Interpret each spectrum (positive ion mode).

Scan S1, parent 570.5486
95.0857	278	C7H11+
96.0920	40
97.1019	81	C7H13+
109.1014	187	C8H13+
111.1172	69	C8H15+
121.1014	119	C9H13+
123.1171	92	C9H15+
135.1171	130	C10H15+
137.1328	39	C10H17+
149.1329	51	C11H17+
225.2219	183	C15H29O+
254.2866	86
272.2970	177
570.5484	999	C35H72NO4+ precursor
Assignment: Best ion formula, uncertain: C35H72NO4+. A better scan would help confirm this. (p = 0.69). Retention time: 16.5 min.

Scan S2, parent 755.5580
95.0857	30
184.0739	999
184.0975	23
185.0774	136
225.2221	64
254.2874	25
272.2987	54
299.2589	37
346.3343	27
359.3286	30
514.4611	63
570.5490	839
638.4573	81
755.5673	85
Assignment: Candidate ion formulas, none certain: C45H75N2O7+ (score 0.08, explains 83%). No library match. Retention time: 16.1 min.

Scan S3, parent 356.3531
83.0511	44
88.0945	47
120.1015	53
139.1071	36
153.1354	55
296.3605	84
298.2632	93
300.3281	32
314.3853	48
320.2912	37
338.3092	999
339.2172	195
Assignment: The ion is C22H46NO2+. Much of the strong signal is not assigned to this ion. Retention time: 16.2 min.

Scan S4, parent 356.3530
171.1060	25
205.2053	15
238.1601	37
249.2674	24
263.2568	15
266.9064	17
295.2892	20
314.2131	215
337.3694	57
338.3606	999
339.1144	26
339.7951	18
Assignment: The ion is C22H46NO2+. Much of the strong signal is not assigned to this ion. Retention time: 16.4 min.

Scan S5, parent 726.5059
95.0859	12
109.1015	10
146.9823	999	C2H5NaO4P+
147.0033	16
184.0740	19
211.2061	21
237.2222	22
413.2075	31
439.2234	27
521.4583	453	C33H61O4+
543.4403	628
667.4333	246	C35H65NaO8P+
726.5068	107	C38H74NNaO8P+ precursor
Assignment: Ion C38H74NNaO8P+, likely [M+Na]+ of C38H74NO8P; structure open. (p = 0.87). Retention time: 16.4 min.

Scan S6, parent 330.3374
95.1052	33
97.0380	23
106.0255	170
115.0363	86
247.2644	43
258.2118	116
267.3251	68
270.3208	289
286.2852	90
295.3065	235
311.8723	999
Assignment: Best ion formula, uncertain: C20H44NO2+. Much of the strong signal is not assigned to this ion. Retention time: 16.5 min.

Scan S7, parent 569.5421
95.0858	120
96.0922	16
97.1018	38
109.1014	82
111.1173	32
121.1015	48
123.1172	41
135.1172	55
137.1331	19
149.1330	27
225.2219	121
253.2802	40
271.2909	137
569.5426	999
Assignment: Low-mass fragments fit 149.1330 C11H17+, 137.1331 C10H17+, 135.1172 C10H15+, 123.1172 C9H15+, 121.1015 C9H13+, 111.1173 C8H15+, 109.1014 C8H13+, 97.1018 C7H13+, 95.0858 C7H11+. Formula: undetermined. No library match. Retention time: 16.3 min.

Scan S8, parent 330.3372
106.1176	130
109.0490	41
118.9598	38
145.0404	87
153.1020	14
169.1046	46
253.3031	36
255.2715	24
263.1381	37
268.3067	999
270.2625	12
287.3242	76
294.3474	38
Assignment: The ion is C20H44NO2+. Much of the strong signal is not assigned to this ion. Retention time: 16.3 min.

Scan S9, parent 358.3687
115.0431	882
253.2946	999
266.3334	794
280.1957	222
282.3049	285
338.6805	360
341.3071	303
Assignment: Best ion formula, uncertain: C22H48NO2+. Much of the strong signal is not assigned to this ion. Retention time: 16.4 min.

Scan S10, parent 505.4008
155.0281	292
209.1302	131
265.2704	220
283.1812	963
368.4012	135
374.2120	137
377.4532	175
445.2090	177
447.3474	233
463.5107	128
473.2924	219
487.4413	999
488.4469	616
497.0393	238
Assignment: Best ion formula, uncertain: C30H53N2O4+. A better scan would help confirm this. Much of the strong signal is not assigned to this ion. Retention time: 16.5 min.

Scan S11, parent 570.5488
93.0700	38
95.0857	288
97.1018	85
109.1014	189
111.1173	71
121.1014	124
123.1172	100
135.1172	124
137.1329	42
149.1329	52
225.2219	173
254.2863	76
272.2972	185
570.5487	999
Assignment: Low-mass fragments fit 149.1329 C11H17+, 137.1329 C10H17+, 135.1172 C10H15+, 123.1172 C9H15+, 121.1014 C9H13+, 111.1173 C8H15+, 109.1014 C8H13+, 97.1018 C7H13+, 95.0857 C7H11+, 93.0700 C7H9+. Formula: undetermined. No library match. Retention time: 16.2 min.

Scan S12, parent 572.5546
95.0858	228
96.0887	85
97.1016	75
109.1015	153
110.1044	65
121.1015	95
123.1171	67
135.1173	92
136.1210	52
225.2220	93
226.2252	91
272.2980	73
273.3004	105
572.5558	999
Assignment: Low-mass fragments fit 135.1173 C10H15+, 123.1171 C9H15+, 121.1015 C9H13+, 109.1015 C8H13+, 97.1016 C7H13+, 95.0858 C7H11+. Formula: undetermined. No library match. Retention time: 16.3 min.

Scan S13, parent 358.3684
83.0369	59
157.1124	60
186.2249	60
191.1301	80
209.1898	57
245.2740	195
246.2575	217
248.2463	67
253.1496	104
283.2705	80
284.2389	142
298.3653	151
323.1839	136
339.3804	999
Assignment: Best ion formula, uncertain: C22H48NO2+. Much of the strong signal is not assigned to this ion. Retention time: 16.3 min.

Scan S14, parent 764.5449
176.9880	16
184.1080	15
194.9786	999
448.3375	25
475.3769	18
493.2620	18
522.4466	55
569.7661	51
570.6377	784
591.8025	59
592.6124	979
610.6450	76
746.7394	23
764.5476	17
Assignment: Best ion formula, uncertain: C40H79NO10P+. Much of the strong signal is not assigned to this ion. Retention time: 16.2 min.

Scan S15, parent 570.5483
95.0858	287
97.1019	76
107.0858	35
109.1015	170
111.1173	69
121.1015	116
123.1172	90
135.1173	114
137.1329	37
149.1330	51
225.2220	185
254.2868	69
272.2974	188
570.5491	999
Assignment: Low-mass fragments fit 149.1330 C11H17+, 137.1329 C10H17+, 135.1173 C10H15+, 123.1172 C9H15+, 121.1015 C9H13+, 111.1173 C8H15+, 109.1015 C8H13+, 107.0858 C8H11+, 97.1019 C7H13+, 95.0858 C7H11+. Formula: undetermined. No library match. Retention time: 16.3 min.

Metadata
Organism or sample type: Homo sapiens
Instrument: LTQ Orbitrap Velos
Sample metadata: treatment: viral protein M plasmid; material: cells; time: 48 h; strain: HEK293T
Title: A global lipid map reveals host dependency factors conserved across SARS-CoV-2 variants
